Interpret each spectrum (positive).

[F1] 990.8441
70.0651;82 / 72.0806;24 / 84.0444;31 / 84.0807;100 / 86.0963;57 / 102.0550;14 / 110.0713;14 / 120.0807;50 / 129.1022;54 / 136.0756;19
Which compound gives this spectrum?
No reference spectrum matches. No confident formula. Small ions: 136.0756 C8H10NO+, 129.1022 C6H13N2O+, 120.0807 C8H10N+, 110.0713 C5H8N3+, 102.0550 C4H8NO2+, 86.0963 C5H12N+, 84.0807 C5H10N+, 84.0444 C4H6NO+, 72.0806 C4H10N+, 70.0651 C4H8N+. Often a marker: 136.0756 (tyrosine immonium), 120.0807 (phenylalanine immonium), 86.0963 (leucine or isoleucine immonium); isomers are possible. RT 327 s.

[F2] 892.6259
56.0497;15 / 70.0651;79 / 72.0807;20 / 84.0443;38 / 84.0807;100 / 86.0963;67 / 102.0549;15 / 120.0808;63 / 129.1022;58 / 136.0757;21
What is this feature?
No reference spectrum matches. No confident formula. Small ions: 136.0757 C8H10NO+, 129.1022 C6H13N2O+, 120.0808 C8H10N+, 102.0549 C4H8NO2+, 86.0963 C5H12N+, 84.0807 C5H10N+, 84.0443 C4H6NO+, 72.0807 C4H10N+, 70.0651 C4H8N+, 56.0497 C3H6N+. Often a marker: 136.0757 (tyrosine immonium), 120.0808 (phenylalanine immonium), 86.0963 (leucine or isoleucine immonium); isomers are possible. RT 319 s.

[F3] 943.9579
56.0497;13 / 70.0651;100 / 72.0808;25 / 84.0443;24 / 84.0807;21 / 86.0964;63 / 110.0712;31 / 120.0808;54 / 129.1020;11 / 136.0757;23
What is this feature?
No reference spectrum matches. No confident formula. Small ions: 136.0757 C8H10NO+, 129.1020 C6H13N2O+, 120.0808 C8H10N+, 110.0712 C5H8N3+, 86.0964 C5H12N+, 84.0807 C5H10N+, 84.0443 C4H6NO+, 72.0808 C4H10N+, 70.0651 C4H8N+, 56.0497 C3H6N+. Often a marker: 136.0757 (tyrosine immonium), 120.0808 (phenylalanine immonium), 110.0712 (histidine immonium); isomers are possible. RT 318 s.

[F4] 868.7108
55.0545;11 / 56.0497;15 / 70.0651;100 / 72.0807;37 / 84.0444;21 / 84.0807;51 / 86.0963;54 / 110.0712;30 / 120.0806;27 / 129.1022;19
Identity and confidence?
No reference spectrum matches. No confident formula. Small ions: 129.1022 C6H13N2O+, 120.0806 C8H10N+, 110.0712 C5H8N3+, 86.0963 C5H12N+, 84.0807 C5H10N+, 84.0444 C4H6NO+, 72.0807 C4H10N+, 70.0651 C4H8N+, 56.0497 C3H6N+, 55.0545 C4H7+. Often a marker: 120.0806 (phenylalanine immonium), 110.0712 (histidine immonium), 86.0963 (leucine or isoleucine immonium); isomers are possible. RT 317 s.

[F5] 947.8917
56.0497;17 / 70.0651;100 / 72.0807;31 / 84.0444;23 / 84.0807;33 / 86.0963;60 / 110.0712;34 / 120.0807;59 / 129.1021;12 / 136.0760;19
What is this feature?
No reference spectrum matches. No confident formula. Small ions: 136.0760 C8H10NO+, 129.1021 C6H13N2O+, 120.0807 C8H10N+, 110.0712 C5H8N3+, 86.0963 C5H12N+, 84.0807 C5H10N+, 84.0444 C4H6NO+, 72.0807 C4H10N+, 70.0651 C4H8N+, 56.0497 C3H6N+. Often a marker: 136.0760 (tyrosine immonium), 120.0807 (phenylalanine immonium), 110.0712 (histidine immonium); isomers are possible. RT 321 s.

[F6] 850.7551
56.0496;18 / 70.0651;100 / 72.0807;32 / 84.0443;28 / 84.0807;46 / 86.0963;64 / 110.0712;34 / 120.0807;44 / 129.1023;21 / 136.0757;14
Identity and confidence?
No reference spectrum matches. No confident formula. Small ions: 136.0757 C8H10NO+, 129.1023 C6H13N2O+, 120.0807 C8H10N+, 110.0712 C5H8N3+, 86.0963 C5H12N+, 84.0807 C5H10N+, 84.0443 C4H6NO+, 72.0807 C4H10N+, 70.0651 C4H8N+, 56.0496 C3H6N+. Often a marker: 120.0807 (phenylalanine immonium), 110.0712 (histidine immonium), 86.0963 (leucine or isoleucine immonium); isomers are possible. RT 319 s.

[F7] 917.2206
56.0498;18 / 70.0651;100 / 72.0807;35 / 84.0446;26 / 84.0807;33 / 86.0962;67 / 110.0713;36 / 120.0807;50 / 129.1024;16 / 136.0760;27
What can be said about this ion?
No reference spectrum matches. No confident formula. Small ions: 136.0760 C8H10NO+, 129.1024 C6H13N2O+, 120.0807 C8H10N+, 110.0713 C5H8N3+, 86.0962 C5H12N+, 84.0807 C5H10N+, 84.0446 C4H6NO+, 72.0807 C4H10N+, 70.0651 C4H8N+, 56.0498 C3H6N+. Often a marker: 136.0760 (tyrosine immonium), 120.0807 (phenylalanine immonium), 110.0713 (histidine immonium); isomers are possible. RT 322 s.

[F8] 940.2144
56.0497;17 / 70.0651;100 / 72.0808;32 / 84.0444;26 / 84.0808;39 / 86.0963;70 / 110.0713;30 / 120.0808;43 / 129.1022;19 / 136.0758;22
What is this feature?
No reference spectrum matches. No confident formula. Small ions: 136.0758 C8H10NO+, 129.1022 C6H13N2O+, 120.0808 C8H10N+, 110.0713 C5H8N3+, 86.0963 C5H12N+, 84.0808 C5H10N+, 84.0444 C4H6NO+, 72.0808 C4H10N+, 70.0651 C4H8N+, 56.0497 C3H6N+. Often a marker: 136.0758 (tyrosine immonium), 120.0808 (phenylalanine immonium), 110.0713 (histidine immonium); isomers are possible. RT 318 s.

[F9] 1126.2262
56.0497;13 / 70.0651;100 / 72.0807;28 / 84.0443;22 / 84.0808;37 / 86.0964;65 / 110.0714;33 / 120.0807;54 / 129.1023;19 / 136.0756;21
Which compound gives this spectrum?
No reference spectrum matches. No confident formula. Small ions: 136.0756 C8H10NO+, 129.1023 C6H13N2O+, 120.0807 C8H10N+, 110.0714 C5H8N3+, 86.0964 C5H12N+, 84.0808 C5H10N+, 84.0443 C4H6NO+, 72.0807 C4H10N+, 70.0651 C4H8N+, 56.0497 C3H6N+. Often a marker: 136.0756 (tyrosine immonium), 120.0807 (phenylalanine immonium), 110.0714 (histidine immonium); isomers are possible. RT 320 s.

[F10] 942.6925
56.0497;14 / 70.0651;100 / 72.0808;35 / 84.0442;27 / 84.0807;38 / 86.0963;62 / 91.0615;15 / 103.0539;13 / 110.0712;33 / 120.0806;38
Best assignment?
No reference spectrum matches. No confident formula. Small ions: 120.0806 C8H10N+, 110.0712 C5H8N3+, 103.0539 C8H7+, 86.0963 C5H12N+, 84.0807 C5H10N+, 84.0442 C4H6NO+, 72.0808 C4H10N+, 70.0651 C4H8N+, 56.0497 C3H6N+. Often a marker: 120.0806 (phenylalanine immonium), 110.0712 (histidine immonium), 86.0963 (leucine or isoleucine immonium); isomers are possible. RT 323 s.

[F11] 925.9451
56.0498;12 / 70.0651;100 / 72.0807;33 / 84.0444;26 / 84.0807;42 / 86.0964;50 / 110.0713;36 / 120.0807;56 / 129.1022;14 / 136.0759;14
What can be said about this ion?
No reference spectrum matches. No confident formula. Small ions: 136.0759 C8H10NO+, 129.1022 C6H13N2O+, 120.0807 C8H10N+, 110.0713 C5H8N3+, 86.0964 C5H12N+, 84.0807 C5H10N+, 84.0444 C4H6NO+, 72.0807 C4H10N+, 70.0651 C4H8N+, 56.0498 C3H6N+. Often a marker: 120.0807 (phenylalanine immonium), 110.0713 (histidine immonium), 86.0964 (leucine or isoleucine immonium); isomers are possible. RT 318 s.

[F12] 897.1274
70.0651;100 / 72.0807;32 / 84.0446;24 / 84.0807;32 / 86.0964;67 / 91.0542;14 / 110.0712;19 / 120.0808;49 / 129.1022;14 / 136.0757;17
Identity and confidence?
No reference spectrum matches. No confident formula. Small ions: 136.0757 C8H10NO+, 129.1022 C6H13N2O+, 120.0808 C8H10N+, 110.0712 C5H8N3+, 91.0542 C7H7+, 86.0964 C5H12N+, 84.0807 C5H10N+, 84.0446 C4H6NO+, 72.0807 C4H10N+, 70.0651 C4H8N+. Often a marker: 136.0757 (tyrosine immonium), 120.0808 (phenylalanine immonium), 110.0712 (histidine immonium); isomers are possible. RT 323 s.

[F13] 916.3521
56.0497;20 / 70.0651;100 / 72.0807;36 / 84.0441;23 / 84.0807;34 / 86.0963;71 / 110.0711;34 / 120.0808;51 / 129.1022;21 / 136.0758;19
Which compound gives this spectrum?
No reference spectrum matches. No confident formula. Small ions: 136.0758 C8H10NO+, 129.1022 C6H13N2O+, 120.0808 C8H10N+, 110.0711 C5H8N3+, 86.0963 C5H12N+, 84.0807 C5H10N+, 84.0441 C4H6NO+, 72.0807 C4H10N+, 70.0651 C4H8N+, 56.0497 C3H6N+. Often a marker: 136.0758 (tyrosine immonium), 120.0808 (phenylalanine immonium), 110.0711 (histidine immonium); isomers are possible. RT 319 s.

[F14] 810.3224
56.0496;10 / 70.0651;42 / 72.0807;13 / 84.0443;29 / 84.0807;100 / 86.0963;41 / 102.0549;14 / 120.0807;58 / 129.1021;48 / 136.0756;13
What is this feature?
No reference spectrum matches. No confident formula. Small ions: 136.0756 C8H10NO+, 129.1021 C6H13N2O+, 120.0807 C8H10N+, 102.0549 C4H8NO2+, 86.0963 C5H12N+, 84.0807 C5H10N+, 84.0443 C4H6NO+, 72.0807 C4H10N+, 70.0651 C4H8N+, 56.0496 C3H6N+. Often a marker: 120.0807 (phenylalanine immonium), 86.0963 (leucine or isoleucine immonium), 84.0807 (lysine or pipecolate immonium); isomers are possible. RT 323 s.

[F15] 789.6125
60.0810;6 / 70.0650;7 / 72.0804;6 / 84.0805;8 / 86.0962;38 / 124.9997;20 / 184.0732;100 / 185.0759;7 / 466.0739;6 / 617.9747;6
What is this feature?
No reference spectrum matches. No confident formula. Small ions: 86.0962 C5H12N+, 84.0805 C5H10N+, 72.0804 C4H10N+, 70.0650 C4H8N+, 60.0810 C3H10N+. RT 322 s.

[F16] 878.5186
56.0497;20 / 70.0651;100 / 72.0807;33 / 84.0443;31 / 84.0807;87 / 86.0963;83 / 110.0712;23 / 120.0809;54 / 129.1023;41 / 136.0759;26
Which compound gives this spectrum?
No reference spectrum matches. No confident formula. Small ions: 136.0759 C8H10NO+, 129.1023 C6H13N2O+, 120.0809 C8H10N+, 110.0712 C5H8N3+, 86.0963 C5H12N+, 84.0807 C5H10N+, 84.0443 C4H6NO+, 72.0807 C4H10N+, 70.0651 C4H8N+, 56.0497 C3H6N+. Often a marker: 136.0759 (tyrosine immonium), 120.0809 (phenylalanine immonium), 110.0712 (histidine immonium); isomers are possible. RT 321 s.

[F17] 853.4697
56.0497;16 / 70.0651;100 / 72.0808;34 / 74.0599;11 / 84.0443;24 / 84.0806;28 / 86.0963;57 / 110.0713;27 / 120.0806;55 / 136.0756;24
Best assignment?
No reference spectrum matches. No confident formula. Small ions: 136.0756 C8H10NO+, 120.0806 C8H10N+, 110.0713 C5H8N3+, 86.0963 C5H12N+, 84.0806 C5H10N+, 84.0443 C4H6NO+, 74.0599 C3H8NO+, 72.0808 C4H10N+, 70.0651 C4H8N+, 56.0497 C3H6N+. Often a marker: 136.0756 (tyrosine immonium), 120.0806 (phenylalanine immonium), 110.0713 (histidine immonium); isomers are possible. RT 321 s.

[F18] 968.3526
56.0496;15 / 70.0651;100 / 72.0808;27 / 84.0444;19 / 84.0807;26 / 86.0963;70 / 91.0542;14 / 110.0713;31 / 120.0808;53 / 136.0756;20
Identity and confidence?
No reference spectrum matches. No confident formula. Small ions: 136.0756 C8H10NO+, 120.0808 C8H10N+, 110.0713 C5H8N3+, 91.0542 C7H7+, 86.0963 C5H12N+, 84.0807 C5H10N+, 84.0444 C4H6NO+, 72.0808 C4H10N+, 70.0651 C4H8N+, 56.0496 C3H6N+. Often a marker: 136.0756 (tyrosine immonium), 120.0808 (phenylalanine immonium), 110.0713 (histidine immonium); isomers are possible. RT 319 s.

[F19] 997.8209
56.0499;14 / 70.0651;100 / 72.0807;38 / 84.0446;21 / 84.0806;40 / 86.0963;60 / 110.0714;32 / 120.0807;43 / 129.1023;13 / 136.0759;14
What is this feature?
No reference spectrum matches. No confident formula. Small ions: 136.0759 C8H10NO+, 129.1023 C6H13N2O+, 120.0807 C8H10N+, 110.0714 C5H8N3+, 86.0963 C5H12N+, 84.0806 C5H10N+, 84.0446 C4H6NO+, 72.0807 C4H10N+, 70.0651 C4H8N+, 56.0499 C3H6N+. Often a marker: 120.0807 (phenylalanine immonium), 110.0714 (histidine immonium), 86.0963 (leucine or isoleucine immonium); isomers are possible. RT 326 s.

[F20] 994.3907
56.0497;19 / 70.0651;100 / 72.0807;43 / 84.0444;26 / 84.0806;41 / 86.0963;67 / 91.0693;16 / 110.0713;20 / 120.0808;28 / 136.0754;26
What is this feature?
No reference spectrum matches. No confident formula. Small ions: 136.0754 C8H10NO+, 120.0808 C8H10N+, 110.0713 C5H8N3+, 86.0963 C5H12N+, 84.0806 C5H10N+, 84.0444 C4H6NO+, 72.0807 C4H10N+, 70.0651 C4H8N+, 56.0497 C3H6N+. Often a marker: 136.0754 (tyrosine immonium), 120.0808 (phenylalanine immonium), 110.0713 (histidine immonium); isomers are possible. RT 324 s.

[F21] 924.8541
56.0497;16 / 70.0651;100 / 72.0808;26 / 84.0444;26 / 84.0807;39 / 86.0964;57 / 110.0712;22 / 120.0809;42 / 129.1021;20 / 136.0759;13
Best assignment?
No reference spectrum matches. No confident formula. Small ions: 136.0759 C8H10NO+, 129.1021 C6H13N2O+, 120.0809 C8H10N+, 110.0712 C5H8N3+, 86.0964 C5H12N+, 84.0807 C5H10N+, 84.0444 C4H6NO+, 72.0808 C4H10N+, 70.0651 C4H8N+, 56.0497 C3H6N+. Often a marker: 120.0809 (phenylalanine immonium), 110.0712 (histidine immonium), 86.0964 (leucine or isoleucine immonium); isomers are possible. RT 322 s.

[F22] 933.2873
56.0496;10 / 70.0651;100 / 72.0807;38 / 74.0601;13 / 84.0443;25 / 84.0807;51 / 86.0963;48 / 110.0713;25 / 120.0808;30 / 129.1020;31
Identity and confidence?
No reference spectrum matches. No confident formula. Small ions: 129.1020 C6H13N2O+, 120.0808 C8H10N+, 110.0713 C5H8N3+, 86.0963 C5H12N+, 84.0807 C5H10N+, 84.0443 C4H6NO+, 74.0601 C3H8NO+, 72.0807 C4H10N+, 70.0651 C4H8N+, 56.0496 C3H6N+. Often a marker: 120.0808 (phenylalanine immonium), 110.0713 (histidine immonium), 86.0963 (leucine or isoleucine immonium); isomers are possible. RT 323 s.

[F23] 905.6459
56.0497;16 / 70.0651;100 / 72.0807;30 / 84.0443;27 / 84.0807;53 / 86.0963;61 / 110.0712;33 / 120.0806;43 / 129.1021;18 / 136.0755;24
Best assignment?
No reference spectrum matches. No confident formula. Small ions: 136.0755 C8H10NO+, 129.1021 C6H13N2O+, 120.0806 C8H10N+, 110.0712 C5H8N3+, 86.0963 C5H12N+, 84.0807 C5H10N+, 84.0443 C4H6NO+, 72.0807 C4H10N+, 70.0651 C4H8N+, 56.0497 C3H6N+. Often a marker: 136.0755 (tyrosine immonium), 120.0806 (phenylalanine immonium), 110.0712 (histidine immonium); isomers are possible. RT 319 s.

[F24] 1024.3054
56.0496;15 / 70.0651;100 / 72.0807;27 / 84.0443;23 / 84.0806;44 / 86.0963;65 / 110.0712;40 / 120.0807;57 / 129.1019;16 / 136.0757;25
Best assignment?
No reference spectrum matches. No confident formula. Small ions: 136.0757 C8H10NO+, 129.1019 C6H13N2O+, 120.0807 C8H10N+, 110.0712 C5H8N3+, 86.0963 C5H12N+, 84.0806 C5H10N+, 84.0443 C4H6NO+, 72.0807 C4H10N+, 70.0651 C4H8N+, 56.0496 C3H6N+. Often a marker: 136.0757 (tyrosine immonium), 120.0807 (phenylalanine immonium), 110.0712 (histidine immonium); isomers are possible. RT 319 s.

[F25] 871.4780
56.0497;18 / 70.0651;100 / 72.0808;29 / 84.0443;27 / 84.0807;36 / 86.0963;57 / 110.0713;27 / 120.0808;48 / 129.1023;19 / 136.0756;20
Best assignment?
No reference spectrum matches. No confident formula. Small ions: 136.0756 C8H10NO+, 129.1023 C6H13N2O+, 120.0808 C8H10N+, 110.0713 C5H8N3+, 86.0963 C5H12N+, 84.0807 C5H10N+, 84.0443 C4H6NO+, 72.0808 C4H10N+, 70.0651 C4H8N+, 56.0497 C3H6N+. Often a marker: 136.0756 (tyrosine immonium), 120.0808 (phenylalanine immonium), 110.0713 (histidine immonium); isomers are possible. RT 317 s.

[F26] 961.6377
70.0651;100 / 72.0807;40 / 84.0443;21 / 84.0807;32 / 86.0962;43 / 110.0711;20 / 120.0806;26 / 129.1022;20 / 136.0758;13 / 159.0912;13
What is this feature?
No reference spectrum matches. No confident formula. Small ions: 159.0912 C10H11N2+, 136.0758 C8H10NO+, 129.1022 C6H13N2O+, 120.0806 C8H10N+, 110.0711 C5H8N3+, 86.0962 C5H12N+, 84.0807 C5H10N+, 84.0443 C4H6NO+, 72.0807 C4H10N+, 70.0651 C4H8N+. Often a marker: 120.0806 (phenylalanine immonium), 110.0711 (histidine immonium), 86.0962 (leucine or isoleucine immonium); isomers are possible. RT 327 s.

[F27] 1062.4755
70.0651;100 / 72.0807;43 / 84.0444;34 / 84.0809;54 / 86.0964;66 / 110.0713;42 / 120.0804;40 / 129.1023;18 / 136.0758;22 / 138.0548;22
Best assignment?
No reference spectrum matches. No confident formula. Small ions: 138.0548 C7H8NO2+, 136.0758 C8H10NO+, 129.1023 C6H13N2O+, 120.0804 C8H10N+, 110.0713 C5H8N3+, 86.0964 C5H12N+, 84.0809 C5H10N+, 84.0444 C4H6NO+, 72.0807 C4H10N+, 70.0651 C4H8N+. Often a marker: 136.0758 (tyrosine immonium), 120.0804 (phenylalanine immonium), 110.0713 (histidine immonium); isomers are possible. RT 323 s.

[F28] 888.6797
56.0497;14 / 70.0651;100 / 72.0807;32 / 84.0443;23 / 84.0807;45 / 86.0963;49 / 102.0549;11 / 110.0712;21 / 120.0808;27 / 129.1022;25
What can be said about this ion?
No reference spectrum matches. No confident formula. Small ions: 129.1022 C6H13N2O+, 120.0808 C8H10N+, 110.0712 C5H8N3+, 102.0549 C4H8NO2+, 86.0963 C5H12N+, 84.0807 C5H10N+, 84.0443 C4H6NO+, 72.0807 C4H10N+, 70.0651 C4H8N+, 56.0497 C3H6N+. Often a marker: 120.0808 (phenylalanine immonium), 110.0712 (histidine immonium), 86.0963 (leucine or isoleucine immonium); isomers are possible. RT 328 s.

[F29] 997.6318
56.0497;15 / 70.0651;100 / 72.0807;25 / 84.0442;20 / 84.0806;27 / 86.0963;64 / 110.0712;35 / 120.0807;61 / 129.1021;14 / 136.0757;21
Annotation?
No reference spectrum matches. No confident formula. Small ions: 136.0757 C8H10NO+, 129.1021 C6H13N2O+, 120.0807 C8H10N+, 110.0712 C5H8N3+, 86.0963 C5H12N+, 84.0806 C5H10N+, 84.0442 C4H6NO+, 72.0807 C4H10N+, 70.0651 C4H8N+, 56.0497 C3H6N+. Often a marker: 136.0757 (tyrosine immonium), 120.0807 (phenylalanine immonium), 110.0712 (histidine immonium); isomers are possible. RT 320 s.

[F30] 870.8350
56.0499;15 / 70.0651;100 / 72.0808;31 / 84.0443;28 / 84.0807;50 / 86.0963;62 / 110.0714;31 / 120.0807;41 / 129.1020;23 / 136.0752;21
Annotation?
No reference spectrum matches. No confident formula. Small ions: 136.0752 C8H10NO+, 129.1020 C6H13N2O+, 120.0807 C8H10N+, 110.0714 C5H8N3+, 86.0963 C5H12N+, 84.0807 C5H10N+, 84.0443 C4H6NO+, 72.0808 C4H10N+, 70.0651 C4H8N+, 56.0499 C3H6N+. Often a marker: 136.0752 (tyrosine immonium), 120.0807 (phenylalanine immonium), 110.0714 (histidine immonium); isomers are possible. RT 321 s.

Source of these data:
Species: Mus musculus
Acquired on: Q Exactive
Run details: genotype: Baat knockout; extract: 70% methanol; material: kidney
Title: BAAT knockout mouse metabolome
Repository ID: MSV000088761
